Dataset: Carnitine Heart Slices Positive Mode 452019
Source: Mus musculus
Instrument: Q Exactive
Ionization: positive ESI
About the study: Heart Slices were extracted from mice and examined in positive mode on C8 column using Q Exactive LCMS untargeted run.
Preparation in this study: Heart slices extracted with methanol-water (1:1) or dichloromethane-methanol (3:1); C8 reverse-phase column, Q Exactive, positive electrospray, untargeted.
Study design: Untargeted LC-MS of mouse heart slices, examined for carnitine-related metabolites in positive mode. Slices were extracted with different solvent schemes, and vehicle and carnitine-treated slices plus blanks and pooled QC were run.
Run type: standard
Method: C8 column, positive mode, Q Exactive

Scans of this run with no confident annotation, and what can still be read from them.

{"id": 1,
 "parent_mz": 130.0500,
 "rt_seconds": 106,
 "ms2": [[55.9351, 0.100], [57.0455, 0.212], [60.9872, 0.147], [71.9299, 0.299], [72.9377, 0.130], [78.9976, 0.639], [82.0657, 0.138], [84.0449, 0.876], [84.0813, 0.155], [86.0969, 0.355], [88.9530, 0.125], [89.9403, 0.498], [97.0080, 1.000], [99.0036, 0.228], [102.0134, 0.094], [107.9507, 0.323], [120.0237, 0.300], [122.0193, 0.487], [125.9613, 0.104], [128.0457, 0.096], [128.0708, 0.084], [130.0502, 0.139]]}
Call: Ion formula C5H8NO3+; adduct and structure open. A better scan would help confirm this. Much of the strong signal is not assigned to this ion.

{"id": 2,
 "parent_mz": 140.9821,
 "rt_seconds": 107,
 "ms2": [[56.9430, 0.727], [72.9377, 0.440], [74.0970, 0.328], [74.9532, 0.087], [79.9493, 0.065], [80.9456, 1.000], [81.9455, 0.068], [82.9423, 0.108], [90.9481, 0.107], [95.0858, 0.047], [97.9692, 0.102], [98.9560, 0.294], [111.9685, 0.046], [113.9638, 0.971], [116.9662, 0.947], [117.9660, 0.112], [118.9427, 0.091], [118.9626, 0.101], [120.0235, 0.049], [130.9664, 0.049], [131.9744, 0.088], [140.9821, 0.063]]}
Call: Likely inorganic or metal-containing ion. (p = 0.80)

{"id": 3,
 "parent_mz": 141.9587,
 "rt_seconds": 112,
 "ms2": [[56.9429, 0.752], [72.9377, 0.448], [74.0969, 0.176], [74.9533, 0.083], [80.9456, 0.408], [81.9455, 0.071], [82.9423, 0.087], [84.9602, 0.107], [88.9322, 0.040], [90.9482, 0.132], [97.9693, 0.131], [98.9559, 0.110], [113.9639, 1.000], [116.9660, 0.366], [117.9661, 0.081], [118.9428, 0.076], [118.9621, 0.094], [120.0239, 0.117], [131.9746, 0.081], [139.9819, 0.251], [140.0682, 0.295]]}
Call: Probably not a sample metabolite as such: iron adduct ion, FeC3H4NO2+. (p = 0.97)

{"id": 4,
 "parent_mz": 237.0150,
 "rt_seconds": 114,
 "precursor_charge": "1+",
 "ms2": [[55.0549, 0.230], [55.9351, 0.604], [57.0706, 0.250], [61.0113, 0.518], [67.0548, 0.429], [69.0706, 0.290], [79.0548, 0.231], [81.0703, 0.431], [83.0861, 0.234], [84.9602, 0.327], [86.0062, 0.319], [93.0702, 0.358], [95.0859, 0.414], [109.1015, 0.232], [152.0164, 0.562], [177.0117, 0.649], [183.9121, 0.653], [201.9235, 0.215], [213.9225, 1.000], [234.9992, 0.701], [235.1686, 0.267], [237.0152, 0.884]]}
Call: C10H9N2OS2+; most likely C10H8N2OS2 as [M+H]+. No structure assigned.

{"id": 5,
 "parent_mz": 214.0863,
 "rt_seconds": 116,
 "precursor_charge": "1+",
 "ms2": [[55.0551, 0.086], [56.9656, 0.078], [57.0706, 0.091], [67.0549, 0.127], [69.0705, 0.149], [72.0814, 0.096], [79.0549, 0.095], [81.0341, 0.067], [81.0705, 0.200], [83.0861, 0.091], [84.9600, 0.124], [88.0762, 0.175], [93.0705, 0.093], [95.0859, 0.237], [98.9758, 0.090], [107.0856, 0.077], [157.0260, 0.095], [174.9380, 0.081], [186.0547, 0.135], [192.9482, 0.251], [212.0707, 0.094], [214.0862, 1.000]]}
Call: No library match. No confident formula. Neutral losses: C2H4 to 186.0547. By mass alone: 93.0705 C7H9+, 88.0762 C4H10NO+, 83.0861 C6H11+, 81.0705 C6H9+, 81.0341 C5H5O+, 79.0549 C6H7+, 72.0814 C4H10N+, 69.0705 C5H9+, 67.0549 C5H7+, 57.0706 C4H9+, 55.0551 C4H7+.

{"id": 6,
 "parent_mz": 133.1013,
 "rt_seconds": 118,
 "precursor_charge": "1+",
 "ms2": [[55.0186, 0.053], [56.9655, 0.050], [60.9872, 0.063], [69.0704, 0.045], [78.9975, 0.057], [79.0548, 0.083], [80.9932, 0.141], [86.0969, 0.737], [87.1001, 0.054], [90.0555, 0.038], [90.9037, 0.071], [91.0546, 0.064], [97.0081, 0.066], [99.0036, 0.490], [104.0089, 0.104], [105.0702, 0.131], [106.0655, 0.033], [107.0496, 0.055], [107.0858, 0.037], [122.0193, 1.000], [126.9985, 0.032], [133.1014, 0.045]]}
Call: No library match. No confident formula. Neutral losses: C2H4 to 105.0702. By mass alone: 105.0702 C8H9+, 91.0546 C7H7+, 79.0548 C6H7+.

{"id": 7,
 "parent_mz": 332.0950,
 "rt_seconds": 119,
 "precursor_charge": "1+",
 "ms2": [[55.9569, 0.049], [57.0707, 0.179, "C4H9+"], [67.0549, 0.182, "C5H7+"], [70.0658, 0.091, "C4H8N+"], [71.0861, 0.197, "C5H11+"], [81.0705, 0.160, "C6H9+"], [84.0448, 0.076, "C4H6NO+"], [84.9603, 0.103], [85.1018, 0.067, "C6H13+"], [86.0966, 0.059, "C5H12N+"], [95.0858, 0.194, "C7H11+"], [109.1016, 0.063, "C8H13+"], [121.0285, 0.077, "C7H5O2+"], [143.0316, 0.057, "C4H8NaO4+"], [150.0555, 0.073, "C8H8NO2+"], [175.7941, 0.048], [272.0750, 0.081, "C9H15NNaO7+"], [274.0942, 0.117], [308.8994, 0.073], [313.2730, 0.093], [314.0850, 0.709, "C11H17NNaO8+"], [332.0945, 1.000, "C11H19NNaO9+ precursor"]]}
Call: Best ion formula, uncertain: C11H19NNaO9+. (p = 0.76)

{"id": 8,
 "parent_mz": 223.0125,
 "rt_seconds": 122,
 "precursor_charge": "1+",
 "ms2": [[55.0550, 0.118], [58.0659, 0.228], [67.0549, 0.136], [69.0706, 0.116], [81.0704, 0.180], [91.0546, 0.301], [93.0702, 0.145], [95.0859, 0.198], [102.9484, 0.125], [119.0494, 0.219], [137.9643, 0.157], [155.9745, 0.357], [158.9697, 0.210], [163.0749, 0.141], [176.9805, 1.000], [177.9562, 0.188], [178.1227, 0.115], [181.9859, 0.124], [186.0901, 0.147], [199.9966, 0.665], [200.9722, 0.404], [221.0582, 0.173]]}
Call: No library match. No confident formula. Neutral losses: C2H7N to 177.9562. By mass alone: 58.0659 C3H8N+.

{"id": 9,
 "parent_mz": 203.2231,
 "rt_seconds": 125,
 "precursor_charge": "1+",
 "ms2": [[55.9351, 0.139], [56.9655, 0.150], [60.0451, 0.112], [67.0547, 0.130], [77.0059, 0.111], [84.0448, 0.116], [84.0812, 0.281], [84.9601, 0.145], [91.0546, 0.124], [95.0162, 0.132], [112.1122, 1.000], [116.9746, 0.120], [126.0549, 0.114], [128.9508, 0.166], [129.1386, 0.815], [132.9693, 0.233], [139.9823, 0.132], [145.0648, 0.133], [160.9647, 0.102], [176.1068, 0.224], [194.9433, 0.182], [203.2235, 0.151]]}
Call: Ion formula C10H27N4+; adduct and structure open. Much of the strong signal is not assigned to this ion.

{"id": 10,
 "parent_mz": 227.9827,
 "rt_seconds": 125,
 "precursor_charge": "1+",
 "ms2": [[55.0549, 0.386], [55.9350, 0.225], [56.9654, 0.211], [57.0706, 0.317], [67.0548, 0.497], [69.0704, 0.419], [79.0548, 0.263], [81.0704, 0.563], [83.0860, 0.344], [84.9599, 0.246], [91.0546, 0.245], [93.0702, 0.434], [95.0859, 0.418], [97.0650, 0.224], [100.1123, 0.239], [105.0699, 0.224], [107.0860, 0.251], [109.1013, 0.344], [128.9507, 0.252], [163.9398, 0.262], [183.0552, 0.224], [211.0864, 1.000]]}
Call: Probably not a sample metabolite as such: iron adduct ion, FeC6H8N2O4+. A better scan would help confirm this. (p = 0.80)

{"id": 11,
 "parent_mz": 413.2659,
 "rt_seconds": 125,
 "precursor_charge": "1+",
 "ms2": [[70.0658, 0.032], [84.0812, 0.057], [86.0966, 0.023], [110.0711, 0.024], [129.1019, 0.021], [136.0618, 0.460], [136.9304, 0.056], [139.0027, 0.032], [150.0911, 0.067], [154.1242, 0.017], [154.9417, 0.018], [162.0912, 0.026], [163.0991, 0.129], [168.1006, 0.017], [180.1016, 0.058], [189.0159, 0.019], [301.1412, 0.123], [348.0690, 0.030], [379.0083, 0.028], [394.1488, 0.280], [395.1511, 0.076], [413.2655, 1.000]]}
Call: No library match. No confident formula. By mass alone: 110.0711 C5H8N3+, 86.0966 C5H12N+, 84.0812 C5H10N+, 70.0658 C4H8N+.

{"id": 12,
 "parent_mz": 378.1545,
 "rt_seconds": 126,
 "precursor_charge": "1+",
 "ms2": [[58.0659, 0.030, "C3H8N+"], [69.0341, 0.029, "C4H5O+"], [69.0703, 0.030, "C5H9+"], [70.0657, 0.115, "C4H8N+"], [84.0812, 0.034, "C5H10N+"], [86.0971, 0.038, "C5H12N+"], [87.0444, 0.032, "C4H7O2+"], [136.0763, 0.036, "C8H10NO+"], [148.0763, 0.029, "C9H10NO+"], [150.0912, 0.033, "C9H12NO+"], [151.0988, 0.154, "C9H13NO+•"], [152.0564, 0.032, "C4H10NO5+"], [160.1122, 0.026, "C11H14N+"], [188.1062, 0.026], [200.1053, 0.028], [216.1034, 0.026, "C13H14NO2+"], [228.1015, 0.039], [314.1041, 0.053, "C17H16NO5+"], [333.1163, 0.030], [361.1459, 0.047], [362.1229, 0.029, "C18H20NO7+"], [378.1540, 1.000, "C19H24NO7+ precursor"]]}
Call: Best ion formula, uncertain: C19H24NO7+. (p = 0.55)

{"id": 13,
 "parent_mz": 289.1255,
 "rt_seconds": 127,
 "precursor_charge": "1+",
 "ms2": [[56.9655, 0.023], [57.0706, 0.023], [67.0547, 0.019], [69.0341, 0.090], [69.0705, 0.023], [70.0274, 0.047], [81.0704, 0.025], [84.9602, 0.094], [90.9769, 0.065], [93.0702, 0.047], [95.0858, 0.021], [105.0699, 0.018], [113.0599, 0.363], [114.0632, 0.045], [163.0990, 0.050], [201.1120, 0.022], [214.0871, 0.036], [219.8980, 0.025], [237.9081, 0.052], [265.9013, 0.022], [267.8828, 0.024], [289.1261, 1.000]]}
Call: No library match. No confident formula. By mass alone: 113.0599 C6H9O2+, 105.0699 C8H9+, 95.0858 C7H11+, 93.0702 C7H9+, 81.0704 C6H9+, 69.0705 C5H9+, 69.0341 C4H5O+, 67.0547 C5H7+, 57.0706 C4H9+.

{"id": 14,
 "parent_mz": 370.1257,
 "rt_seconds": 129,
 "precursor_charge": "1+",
 "ms2": [[58.9957, 0.241], [67.0549, 0.074, "C5H7+"], [81.0704, 0.125, "C6H9+"], [87.0445, 0.055, "C4H7O2+"], [89.0601, 1.000, "C4H9O2+"], [95.0858, 0.106, "C7H11+"], [105.0701, 0.068, "C8H9+"], [106.0528, 0.221], [107.0857, 0.057, "C8H11+"], [108.0445, 0.114, "C6H6NO+"], [109.1013, 0.081, "C8H13+"], [133.0859, 0.542, "C6H13O3+"], [140.0164, 0.084], [147.1168, 0.117, "C11H15+"], [156.0115, 0.054], [159.0652, 0.071, "C7H11O4+"], [161.1325, 0.077, "C12H17+"], [164.1069, 0.052, "C10H14NO+"], [177.1119, 0.167, "C8H17O4+"], [350.1587, 0.064], [360.9725, 0.052], [370.1252, 0.818, "C18H21NNaO6+ precursor"]]}
Call: Best ion formula, uncertain: C18H21NNaO6+. (p = 0.53)

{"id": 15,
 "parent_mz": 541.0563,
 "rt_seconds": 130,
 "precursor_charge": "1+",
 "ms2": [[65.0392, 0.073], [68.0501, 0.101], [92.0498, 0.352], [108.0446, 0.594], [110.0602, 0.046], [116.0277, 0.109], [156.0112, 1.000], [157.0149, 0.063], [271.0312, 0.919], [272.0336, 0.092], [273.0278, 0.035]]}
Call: The ion at 271.0312 would be the monomer if this is a proton-bound dimer. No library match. No confident formula. By mass alone: 108.0446 C6H6NO+, 92.0498 C6H6N+, 68.0501 C4H6N+, 65.0392 C5H5+.

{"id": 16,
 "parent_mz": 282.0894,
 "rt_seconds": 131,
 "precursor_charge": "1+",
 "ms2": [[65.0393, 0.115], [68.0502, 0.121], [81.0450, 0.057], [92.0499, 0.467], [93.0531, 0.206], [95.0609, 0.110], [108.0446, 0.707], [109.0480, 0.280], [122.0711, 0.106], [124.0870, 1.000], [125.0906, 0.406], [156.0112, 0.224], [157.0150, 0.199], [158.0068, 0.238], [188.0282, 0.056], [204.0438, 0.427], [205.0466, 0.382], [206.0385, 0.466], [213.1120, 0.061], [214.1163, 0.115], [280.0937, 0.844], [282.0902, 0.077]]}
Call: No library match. No confident formula. Neutral losses: C6H6 to 204.0438. By mass alone: 124.0870 C6H10N3+, 122.0711 C6H8N3+, 108.0446 C6H6NO+, 95.0609 C5H7N2+, 92.0499 C6H6N+, 81.0450 C4H5N2+, 68.0502 C4H6N+, 65.0393 C5H5+.

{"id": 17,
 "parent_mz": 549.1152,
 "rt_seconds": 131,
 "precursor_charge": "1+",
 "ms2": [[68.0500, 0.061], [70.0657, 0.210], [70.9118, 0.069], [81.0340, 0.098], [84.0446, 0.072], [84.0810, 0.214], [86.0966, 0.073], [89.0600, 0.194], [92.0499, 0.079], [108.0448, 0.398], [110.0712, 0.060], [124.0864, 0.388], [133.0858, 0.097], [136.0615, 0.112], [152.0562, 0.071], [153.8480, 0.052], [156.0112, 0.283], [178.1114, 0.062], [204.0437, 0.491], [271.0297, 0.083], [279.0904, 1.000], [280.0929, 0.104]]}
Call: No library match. No confident formula. By mass alone: 110.0712 C5H8N3+, 108.0448 C6H6NO+, 92.0499 C6H6N+, 89.0600 C4H9O2+, 86.0966 C5H12N+, 84.0810 C5H10N+, 84.0446 C4H6NO+, 81.0340 C5H5O+, 70.0657 C4H8N+, 68.0500 C4H6N+.

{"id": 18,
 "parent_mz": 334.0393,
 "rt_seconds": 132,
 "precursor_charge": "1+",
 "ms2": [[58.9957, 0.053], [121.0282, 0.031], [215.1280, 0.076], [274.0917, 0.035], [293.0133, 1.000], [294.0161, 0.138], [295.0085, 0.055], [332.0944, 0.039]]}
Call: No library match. Ranked ion formulas (unconfirmed): C17H14Cl2NO2+ (score 0.30, explains 48%).

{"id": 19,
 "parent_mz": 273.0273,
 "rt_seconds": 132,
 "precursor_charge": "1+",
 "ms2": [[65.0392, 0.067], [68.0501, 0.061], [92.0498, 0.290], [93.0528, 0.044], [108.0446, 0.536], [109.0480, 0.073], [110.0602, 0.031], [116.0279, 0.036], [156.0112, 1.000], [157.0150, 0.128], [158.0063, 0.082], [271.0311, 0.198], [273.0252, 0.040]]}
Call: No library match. No confident formula. By mass alone: 108.0446 C6H6NO+, 92.0498 C6H6N+, 68.0501 C4H6N+, 65.0392 C5H5+.

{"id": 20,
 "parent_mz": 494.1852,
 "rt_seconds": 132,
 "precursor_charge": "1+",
 "ms2": [[160.1121, 0.062, "C11H14N+"], [178.0858, 0.035], [188.1069, 0.044, "C12H14NO+"], [203.0813, 0.032, "C11H11N2O2+"], [206.1179, 0.031, "C12H16NO2+"], [251.0815, 0.034], [251.1537, 0.053], [252.1253, 0.039, "C14H14N5+"], [279.1123, 0.124], [280.1200, 0.232, "C15H14N5O+"], [281.1254, 0.061], [308.1503, 0.048, "C17H18N5O+"], [310.0942, 0.029, "C15H12N5O3+"], [311.1017, 0.107, "C15H13N5O3+•"], [312.1095, 0.082, "C15H14N5O3+"], [323.1381, 0.030, "C17H17N5O2+•"], [339.1341, 0.036, "C19H19N2O4+"], [340.1402, 0.059, "C17H18N5O3+"], [437.2353, 0.075], [466.1539, 0.125, "C23H24N5O4S+"], [467.1556, 0.034], [494.1853, 1.000, "C25H28N5O4S+ precursor"]]}
Call: Best ion formula, uncertain: C25H28N5O4S+. (p = 0.56).
Chance of each structure for C25H27N5O4S [M+H]+: CCN(CC)c1ccc2cc(Nc3ccc(S(=O)(=O)Nc4nc(C)cc(C)n4)cc3)c(=O)oc2c1 (in silico) (0.11); other (0.89)

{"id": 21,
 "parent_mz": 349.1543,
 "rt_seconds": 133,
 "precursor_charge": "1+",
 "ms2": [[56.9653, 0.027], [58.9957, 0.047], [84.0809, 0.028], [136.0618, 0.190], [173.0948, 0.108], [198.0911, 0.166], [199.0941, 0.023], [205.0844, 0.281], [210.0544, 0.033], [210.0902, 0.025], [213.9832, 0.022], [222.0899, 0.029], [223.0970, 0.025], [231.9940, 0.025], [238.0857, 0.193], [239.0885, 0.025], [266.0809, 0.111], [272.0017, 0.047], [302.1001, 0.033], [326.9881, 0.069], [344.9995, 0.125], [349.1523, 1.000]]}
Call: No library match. No confident formula. By mass alone: 84.0809 C5H10N+.

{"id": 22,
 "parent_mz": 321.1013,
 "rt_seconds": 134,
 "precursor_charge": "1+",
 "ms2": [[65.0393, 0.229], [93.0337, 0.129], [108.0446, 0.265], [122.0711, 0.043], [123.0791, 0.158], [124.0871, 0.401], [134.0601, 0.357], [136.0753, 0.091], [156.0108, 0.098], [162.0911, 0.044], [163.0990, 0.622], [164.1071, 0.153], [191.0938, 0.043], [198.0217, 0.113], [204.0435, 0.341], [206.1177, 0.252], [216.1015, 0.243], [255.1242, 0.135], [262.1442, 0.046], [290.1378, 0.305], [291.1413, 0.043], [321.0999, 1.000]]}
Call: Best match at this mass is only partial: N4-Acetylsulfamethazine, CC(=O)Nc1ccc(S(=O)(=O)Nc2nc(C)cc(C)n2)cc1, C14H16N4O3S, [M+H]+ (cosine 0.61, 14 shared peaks). Ranked ion formulas (unconfirmed): C14H17N4O3S+ (score 0.72, explains 91%). If right, neutral C14H16N4O3S, [M+H]+. If C14H17N4O3S+: fragments: 255.1242 C14H15N4O+, 216.1015 C13H14NO2+, 206.1177 C12H16NO2+, 198.0217 C8H8NO3S+, 191.0938 C9H11N4O+, 164.1071 C10H14NO+, 163.0990 C8H11N4+, 162.0911 C10H12NO+, 156.0108 C6H6NO2S+, 136.0753 C8H10NO+, 134.0601 C8H8NO+, 124.0871 C6H10N3+, 122.0711 C6H8N3+, 108.0446 C6H6NO+, 93.0337 C6H5O+, 65.0393 C5H5+.
